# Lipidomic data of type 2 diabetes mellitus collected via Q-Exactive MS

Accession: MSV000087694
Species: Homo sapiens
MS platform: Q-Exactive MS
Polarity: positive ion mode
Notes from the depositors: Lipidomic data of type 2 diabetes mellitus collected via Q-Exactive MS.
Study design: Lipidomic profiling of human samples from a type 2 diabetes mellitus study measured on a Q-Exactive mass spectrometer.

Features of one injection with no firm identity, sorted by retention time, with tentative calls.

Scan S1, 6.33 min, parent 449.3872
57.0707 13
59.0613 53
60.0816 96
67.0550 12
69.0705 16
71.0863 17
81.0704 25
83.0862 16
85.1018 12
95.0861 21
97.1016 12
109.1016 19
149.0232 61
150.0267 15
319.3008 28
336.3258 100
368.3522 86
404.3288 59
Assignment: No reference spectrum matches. No confident formula. By mass alone: 109.1016 C8H13+, 97.1016 C7H13+, 95.0861 C7H11+, 85.1018 C6H13+, 83.0862 C6H11+, 81.0704 C6H9+, 71.0863 C5H11+, 69.0705 C5H9+, 67.0550 C5H7+.

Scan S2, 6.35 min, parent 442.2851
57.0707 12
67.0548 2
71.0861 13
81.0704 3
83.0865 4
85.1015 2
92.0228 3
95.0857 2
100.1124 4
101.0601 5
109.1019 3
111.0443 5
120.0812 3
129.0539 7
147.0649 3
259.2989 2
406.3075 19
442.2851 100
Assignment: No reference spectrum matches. No confident formula. By mass alone: 120.0812 C8H10N+, 111.0443 C6H7O2+, 109.1019 C8H13+, 101.0601 C5H9O2+, 100.1124 C6H14N+, 95.0857 C7H11+, 85.1015 C6H13+, 81.0704 C6H9+, 71.0861 C5H11+, 67.0548 C5H7+.

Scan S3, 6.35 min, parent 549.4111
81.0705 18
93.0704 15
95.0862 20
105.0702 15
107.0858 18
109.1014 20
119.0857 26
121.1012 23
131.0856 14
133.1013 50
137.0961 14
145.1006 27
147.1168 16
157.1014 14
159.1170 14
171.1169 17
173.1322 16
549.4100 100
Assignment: Tentative composition C40H53O+. Estimated probability 0.66.
Peaks: 81.0705 C6H9+; 93.0704 C7H9+; 95.0862 C7H11+; 105.0702 C8H9+; 107.0858 C8H11+; 109.1014 C8H13+; 119.0857 C9H11+; 121.1012 C9H13+; 131.0856 C10H11+; 133.1013 C10H13+; 137.0961 C9H13O+; 147.1168 C11H15+; 157.1014 C12H13+; 159.1170 C12H15+; 171.1169 C13H15+; 173.1322 C13H17+; 549.4100 C40H53O+ precursor
